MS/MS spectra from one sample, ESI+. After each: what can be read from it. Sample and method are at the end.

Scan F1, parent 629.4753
447.3494	1	C28H47O4+ loss of C9H19NaO2
511.3764	1	C31H52NaO4+ loss of C6H14O2
527.3703	15	C31H52NaO5+ loss of C6H14O
528.3796	1
573.4129	15	C33H58NaO6+ loss of C4H8
629.4748	100	C37H66NaO6+ (precursor)
Annotation: Best ion formula, uncertain: C37H66NaO6+. (p = 0.69). RT = 458 s.
Chance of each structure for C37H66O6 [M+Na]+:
- Membranacin, CCCCCCCCCCC(O)C1CCC(C2CCC(C(O)CCCCCCCCCCCCC3=CC(C)OC3=O)O2)O1: 12%
- Reticulatacin-10-one, CCCCCCCCCCCCC(O)C1CCC(C(O)CCCCCCC(=O)CCCCCCCC2=CC(C)OC2=O)O1: 3%
- rollidecin D, CCCCCCCCCCCCC(O)C1CCC(C2CCC(CCCCCCCCCC(O)CC3=CC(C)OC3=O)O2)O1: 3%
- something else: 82%

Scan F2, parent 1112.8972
83.0492	7	C5H7O+
141.1274	18	C9H17O+
166.0998	5
379.7987	4
383.3149	22	C23H43O4+
531.7417	4
539.4304	70
937.7347	100	C55H101O11+ loss of C9H21NO2
1012.7408	5
Annotation: Ion C64H122NO13+, likely [M+NH4]+ of C64H118O13; structure open. Likely class: Carboxylic acids and derivatives. (p = 0.79). RT = 423 s.
Chance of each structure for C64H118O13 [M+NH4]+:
- CCCCCCCCC(=O)OCC(COCC(COC(=O)CCCCCCCC)(COC(=O)CCCCCCCC)COC(=O)CCCCCCCC)(COC(=O)CCCCCCCC)COC(=O)CCCCCCCC: 35%
- CC(C)CCCCCC(=O)OCC(COCC(COC(=O)CCCCCC(C)C)(COC(=O)CCCCCC(C)C)COC(=O)CCCCCC(C)C)(COC(=O)CCCCCC(C)C)COC(=O)CCCCCC(C)C: 26%
- CC(CC(=O)OCC(COCC(COC(=O)CC(C)CC(C)(C)C)(COC(=O)CC(C)CC(C)(C)C)COC(=O)CC(C)CC(C)(C)C)(COC(=O)CC(C)CC(C)(C)C)COC(=O)CC(C)CC(C)(C)C)CC(C)(C)C: 6%
- something else: 33%

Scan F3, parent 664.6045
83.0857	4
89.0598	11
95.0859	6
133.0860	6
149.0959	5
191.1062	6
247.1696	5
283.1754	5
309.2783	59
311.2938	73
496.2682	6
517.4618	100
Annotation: Small ions: 133.0860 C6H13O3+, 95.0859 C7H11+, 89.0598 C4H9O2+. RT = 399 s

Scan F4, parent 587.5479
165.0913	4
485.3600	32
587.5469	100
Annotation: The ion is C36H72N2NaO2+. Another ion of the same compound would help confirm this. RT = 440 s

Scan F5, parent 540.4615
83.0855	6	C6H11+
95.0856	10	C7H11+
97.0649	11	C6H9O+
111.0807	30	C7H11O+
123.0804	10	C8H11O+
137.1326	8	C10H17+
139.0757	12	C8H11O2+
141.0912	31	C8H13O2+
151.0756	32	C9H11O2+
163.1485	13	C12H19+
165.1272	14	C11H17O+
167.1069	95	C10H15O2+
169.0860	87	C9H13O3+
179.1433	29	C12H19O+
181.1590	8	C12H21O+
197.1538	45	C12H21O2+
207.1385	29	C13H19O2+
211.1330	100	C12H19O3+
225.1488	85	C13H21O3+
253.1435	85
256.2640	11	C16H34NO+
311.2926	13
447.3450	13
505.4254	21
Annotation: Best ion formula, uncertain: C30H63NNaO5+. Another ion of the same compound would help confirm this. (p = 0.61). RT = 434 s

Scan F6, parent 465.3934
81.0701	7	C6H9+
83.0494	8	C5H7O+
93.0698	4	C7H9+
95.0854	6	C7H11+
107.0856	5	C8H11+
121.1012	12	C9H13+
149.0963	100	C10H13O+
167.1067	5	C10H15O2+
177.0914	11	C11H13O2+
195.1017	86	C11H15O3+
Annotation: Best ion formula, uncertain: C29H53O4+. (p = 0.58). RT = 401 s

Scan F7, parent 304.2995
91.0543	39	C7H7+
113.0597	6
212.2374	25	C14H30N+ loss of C7H8
304.2994	100	C21H38N+ (precursor)
Annotation: [M]+ of C21H38N; a weak lead is Benzododecinium, CCCCCCCCCCCC[N+](C)(C)Cc1ccccc1 or something close to it. Likely class: Benzene and substituted derivatives. (p = 0.66). RT = 446 s.
Chance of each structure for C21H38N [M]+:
- Benzododecinium, CCCCCCCCCCCC[N+](C)(C)Cc1ccccc1: 66%
- something else: 34%

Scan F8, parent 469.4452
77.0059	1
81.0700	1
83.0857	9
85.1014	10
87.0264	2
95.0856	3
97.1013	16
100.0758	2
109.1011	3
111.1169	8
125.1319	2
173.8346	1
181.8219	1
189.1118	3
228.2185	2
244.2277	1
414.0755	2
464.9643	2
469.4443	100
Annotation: Small ions: 125.1319 C9H17+, 111.1169 C8H15+, 109.1011 C8H13+, 100.0758 C5H10NO+, 97.1013 C7H13+, 95.0856 C7H11+, 85.1014 C6H13+, 83.0857 C6H11+, 81.0700 C6H9+. Formula candidates: C30H61OS+, score 0.13. RT = 420 s

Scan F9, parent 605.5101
83.0858	1	C6H11+
87.0441	4	C4H7O2+
95.0854	1	C7H11+
109.1013	2	C8H13+
121.0651	1	C8H9O+
163.0757	1	C10H11O2+
177.1275	11	C12H17O+
178.1308	7
207.1024	7
208.1043	3
263.1648	7
264.1668	5
323.2560	26	C18H36NaO3+
542.4553	1
605.5119	100	C36H70NaO5+ (precursor)
Annotation: Best ion formula, uncertain: C36H70NaO5+. Another ion of the same compound would help confirm this. (p = 0.61). RT = 424 s

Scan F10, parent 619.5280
83.0857	19	C6H11+
85.1014	17	C6H13+
93.0701	29	C7H9+
107.0856	100	C8H11+
109.1012	19	C8H13+
119.0855	24	C9H11+
121.1014	78	C9H13+
133.1012	29	C10H13+
135.0804	24	C9H11O+
135.1169	26	C10H15+
147.1171	17	C11H15+
149.0964	74	C10H13O+
161.0965	21	C11H13O+
163.1122	54	C11H15O+
167.1068	64	C10H15O2+
177.0911	67	C11H13O2+
177.1641	36	C13H21+
191.1069	34	C12H15O2+
209.1175	18	C12H17O3+
219.1021	55	C13H15O3+
219.1746	44	C15H23O+
237.1853	19	C15H25O2+
247.1689	50	C16H23O2+
265.1794	73	C16H25O3+
275.1642	46	C17H23O3+
331.2271	19	C21H31O3+
517.4622	88	C34H61O3+ loss of C5H10O2
573.5192	35
Annotation: Best ion formula, uncertain: C39H71O5+. Another ion of the same compound would help confirm this. (p = 0.70). RT = 454 s

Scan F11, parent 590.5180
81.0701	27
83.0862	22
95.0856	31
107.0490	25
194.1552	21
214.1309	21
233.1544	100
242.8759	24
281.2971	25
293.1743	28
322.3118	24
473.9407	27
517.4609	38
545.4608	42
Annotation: Losses from the precursor: C2H7N to 545.4608. Small ions: 95.0856 C7H11+, 83.0862 C6H11+, 81.0701 C6H9+. RT = 439 s

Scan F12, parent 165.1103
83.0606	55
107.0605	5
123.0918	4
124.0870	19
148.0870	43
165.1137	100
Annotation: The ion at 83.0606 would be the monomer if this is a proton-bound dimer. Small ions: 83.0606 C4H7N2+. RT = 447 s

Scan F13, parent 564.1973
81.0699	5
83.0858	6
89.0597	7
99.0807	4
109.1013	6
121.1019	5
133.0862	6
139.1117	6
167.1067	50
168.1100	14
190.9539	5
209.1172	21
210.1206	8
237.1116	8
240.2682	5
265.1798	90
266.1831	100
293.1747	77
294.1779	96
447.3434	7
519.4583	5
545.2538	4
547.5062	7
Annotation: Small ions: 133.0862 C6H13O3+, 121.1019 C9H13+, 109.1013 C8H13+, 89.0597 C4H9O2+, 83.0858 C6H11+. RT = 412 s

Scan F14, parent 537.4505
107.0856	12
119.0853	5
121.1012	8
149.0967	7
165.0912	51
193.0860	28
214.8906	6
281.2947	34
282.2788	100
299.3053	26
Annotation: Best ion formula, uncertain: C33H61O5+. Another ion of the same compound would help confirm this. Much of the strong signal is not assigned to this ion. RT = 443 s

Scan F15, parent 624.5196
87.0442	48	C4H7O2+
99.0442	20	C5H7O2+
145.0497	90	C6H9O4+
149.0965	5	C10H13O+
191.1064	11	C12H15O2+
209.1176	26	C12H17O3+
219.1015	10	C13H15O3+
225.0763	9	C11H13O5+
237.1124	22	C13H17O4+
263.1277	11	C15H19O4+
269.2471	6	C17H33O2+
281.1381	38	C15H21O5+
283.2626	13	C18H35O2+
297.2782	11	C19H37O2+
311.2940	8	C20H39O2+
397.3316	100	C24H45O4+
489.3930	8
Annotation: Best ion formula, uncertain: C37H70NO6+. (p = 0.85). RT = 458 s

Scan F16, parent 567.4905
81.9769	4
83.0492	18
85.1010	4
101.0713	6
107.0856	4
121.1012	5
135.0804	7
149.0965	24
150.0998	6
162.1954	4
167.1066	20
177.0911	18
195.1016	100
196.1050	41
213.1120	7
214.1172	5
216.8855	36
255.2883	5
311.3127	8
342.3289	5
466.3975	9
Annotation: Small ions: 149.0965 C10H13O+, 121.1012 C9H13+, 101.0713 C4H9N2O+, 83.0492 C5H7O+. RT = 457 s

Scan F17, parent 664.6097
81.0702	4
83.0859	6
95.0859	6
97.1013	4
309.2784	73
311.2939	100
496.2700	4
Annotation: Small ions: 95.0859 C7H11+, 83.0859 C6H11+. RT = 442 s

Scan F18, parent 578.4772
89.0598	5
119.0856	13	C9H11+
137.0962	9	C9H13O+
161.0963	12	C11H13O+
165.0911	11	C10H13O2+
177.0913	4	C11H13O2+
179.0346	4	C9H7O4+
179.1070	41	C11H15O2+
189.0908	12	C12H13O2+
191.1069	5	C12H15O2+
197.0452	5	C9H9O5+
207.1019	44	C12H15O3+
225.1124	61	C12H17O4+
235.0968	10	C13H15O4+
263.1636	25	C16H23O3+
281.1760	4	C16H25O4+
477.3949	20	C30H53O4+ loss of C5H11NO
533.4566	100	C34H61O4+ loss of CH3NO
578.4807	34	C35H64NO5+ (precursor)
Annotation: Ion C35H64NO5+, likely [M+NH4]+ of C35H60O5; structure open. This scan alone may not settle the call. (p = 0.79). RT = 427 s

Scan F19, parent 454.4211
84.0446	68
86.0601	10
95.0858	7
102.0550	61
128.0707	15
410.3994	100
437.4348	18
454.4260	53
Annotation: Small ions: 128.0707 C6H10NO2+, 102.0550 C4H8NO2+, 95.0858 C7H11+, 86.0601 C4H8NO+, 84.0446 C4H6NO+. Commonly read as 84.0446 (glutamate or glutamine fragment), though other structures fit. RT = 423 s

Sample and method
Organism: Amycolatopsis
MS platform: Q-Exactive
Study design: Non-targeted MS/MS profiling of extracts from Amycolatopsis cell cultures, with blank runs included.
Preparation in this study: Cell culture extracts analysed by LC-MS/MS on a Q-Exactive instrument.
Method: Q-Exactive LC-MS/MS
Material: cell culture extract
Project: Amycolatopsis Extracts
